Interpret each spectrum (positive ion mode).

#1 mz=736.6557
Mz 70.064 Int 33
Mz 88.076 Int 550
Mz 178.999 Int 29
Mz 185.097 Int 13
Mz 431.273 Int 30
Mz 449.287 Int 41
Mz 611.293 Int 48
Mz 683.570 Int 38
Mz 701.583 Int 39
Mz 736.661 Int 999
Ranked ion formulas (unconfirmed): C49H86NO3+ (score 0.10, explains 37%). Small ions: 88.076 C4H10NO+. Elutes at 646 s.

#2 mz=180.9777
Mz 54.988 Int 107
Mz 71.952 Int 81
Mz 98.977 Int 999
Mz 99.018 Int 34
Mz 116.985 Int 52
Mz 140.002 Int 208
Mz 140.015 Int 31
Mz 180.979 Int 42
Likely inorganic or metal-containing ion. Elutes at 1111 s.

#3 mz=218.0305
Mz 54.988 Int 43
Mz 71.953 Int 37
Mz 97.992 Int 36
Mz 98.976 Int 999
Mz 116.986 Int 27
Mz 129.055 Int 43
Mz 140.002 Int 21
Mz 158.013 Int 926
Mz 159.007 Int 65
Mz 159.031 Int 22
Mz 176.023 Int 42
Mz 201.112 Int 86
Probably not a sample metabolite as such: calcium adduct ion, CaC6H12NO5+. Elutes at 746 s.

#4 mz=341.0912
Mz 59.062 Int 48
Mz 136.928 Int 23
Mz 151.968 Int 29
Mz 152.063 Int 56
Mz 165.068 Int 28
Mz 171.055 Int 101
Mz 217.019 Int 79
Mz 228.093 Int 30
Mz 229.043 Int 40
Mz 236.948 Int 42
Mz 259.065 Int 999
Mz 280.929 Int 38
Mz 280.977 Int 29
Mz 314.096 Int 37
Ranked ion formulas (unconfirmed): C13H17N4O5S+ (score 0.13, explains 68%). Elutes at 841 s.

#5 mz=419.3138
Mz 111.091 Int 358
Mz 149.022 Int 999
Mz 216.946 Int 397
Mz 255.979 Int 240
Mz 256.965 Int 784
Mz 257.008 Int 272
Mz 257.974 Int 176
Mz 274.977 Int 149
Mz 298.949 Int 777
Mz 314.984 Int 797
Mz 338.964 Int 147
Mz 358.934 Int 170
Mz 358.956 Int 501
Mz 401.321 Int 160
Best ion formula, uncertain: C26H43O4+. Some main peaks are unassigned, so the spectrum may be mixed. Elutes at 1161 s.

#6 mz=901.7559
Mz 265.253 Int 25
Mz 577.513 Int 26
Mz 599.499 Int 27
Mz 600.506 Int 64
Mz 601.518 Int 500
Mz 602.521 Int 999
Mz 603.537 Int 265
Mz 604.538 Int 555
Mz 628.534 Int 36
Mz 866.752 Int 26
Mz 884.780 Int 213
Best ion formula, uncertain: C55H106KO6+. This ion alone may not settle the call. Elutes at 667 s.

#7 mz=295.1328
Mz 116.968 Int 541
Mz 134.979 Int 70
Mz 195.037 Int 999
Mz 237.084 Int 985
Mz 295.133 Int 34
Best ion formula, uncertain: C19H19O3+. This ion alone may not settle the call. Some main peaks are unassigned, so the spectrum may be mixed. Elutes at 671 s.

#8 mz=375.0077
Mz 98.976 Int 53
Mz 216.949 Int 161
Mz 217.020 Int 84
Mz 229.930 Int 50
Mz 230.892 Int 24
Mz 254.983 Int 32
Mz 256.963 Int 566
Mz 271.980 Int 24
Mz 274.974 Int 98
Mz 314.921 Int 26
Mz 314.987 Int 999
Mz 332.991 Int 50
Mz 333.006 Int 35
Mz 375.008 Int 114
Likely inorganic or metal-containing ion. Elutes at 1183 s.

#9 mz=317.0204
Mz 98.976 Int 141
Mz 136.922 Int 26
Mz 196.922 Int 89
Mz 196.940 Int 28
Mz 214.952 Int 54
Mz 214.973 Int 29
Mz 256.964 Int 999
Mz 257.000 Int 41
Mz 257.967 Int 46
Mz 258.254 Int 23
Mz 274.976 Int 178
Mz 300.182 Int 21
Likely inorganic or metal-containing ion. Elutes at 1182 s.

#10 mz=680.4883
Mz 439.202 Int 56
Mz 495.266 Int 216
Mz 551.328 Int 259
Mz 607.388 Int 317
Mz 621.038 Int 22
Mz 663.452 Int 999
Ranked ion formulas (unconfirmed): C42H66NO6+ (score 0.17, explains 85%). Elutes at 864 s.

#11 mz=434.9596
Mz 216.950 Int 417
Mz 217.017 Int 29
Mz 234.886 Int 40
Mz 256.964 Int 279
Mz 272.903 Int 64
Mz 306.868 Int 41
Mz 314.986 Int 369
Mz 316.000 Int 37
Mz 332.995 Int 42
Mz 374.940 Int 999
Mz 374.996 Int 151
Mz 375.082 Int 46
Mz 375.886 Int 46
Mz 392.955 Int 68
Likely inorganic or metal-containing ion. Elutes at 1102 s.

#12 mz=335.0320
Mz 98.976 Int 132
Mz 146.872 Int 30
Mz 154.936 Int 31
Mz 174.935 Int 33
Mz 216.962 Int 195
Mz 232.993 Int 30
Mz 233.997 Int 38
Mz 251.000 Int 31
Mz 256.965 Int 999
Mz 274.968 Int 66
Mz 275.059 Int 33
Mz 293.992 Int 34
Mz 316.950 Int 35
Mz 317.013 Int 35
Likely inorganic or metal-containing ion. A better scan would help confirm this. Elutes at 1101 s.

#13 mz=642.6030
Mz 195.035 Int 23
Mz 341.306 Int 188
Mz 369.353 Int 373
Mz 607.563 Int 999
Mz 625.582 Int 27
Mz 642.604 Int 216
Best ion formula, uncertain: C39H80NO5+. A better scan would help confirm this. Elutes at 677 s.

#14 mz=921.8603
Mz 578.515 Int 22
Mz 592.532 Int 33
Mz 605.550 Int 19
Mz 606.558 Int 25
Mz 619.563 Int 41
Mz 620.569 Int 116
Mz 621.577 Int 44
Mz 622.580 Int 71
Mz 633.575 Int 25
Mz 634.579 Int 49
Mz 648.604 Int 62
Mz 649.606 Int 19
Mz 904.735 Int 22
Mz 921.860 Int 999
Composition C57H113N2O6+; not identified further. This ion alone may not settle the call. Elutes at 669 s.
Peaks: 921.860 C57H113N2O6+ precursor; 634.579 C40H76NO4+; 633.575 C40H75NO4+•; 622.580 C39H76NO4+; 619.563 C35H75N2O6+; 592.532 C37H70NO4+; 578.515 C36H68NO4+

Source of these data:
Source: Homo sapiens
Sample: material: fasted plasma; clinical group: healthy control; method: positive mode QTOF
Data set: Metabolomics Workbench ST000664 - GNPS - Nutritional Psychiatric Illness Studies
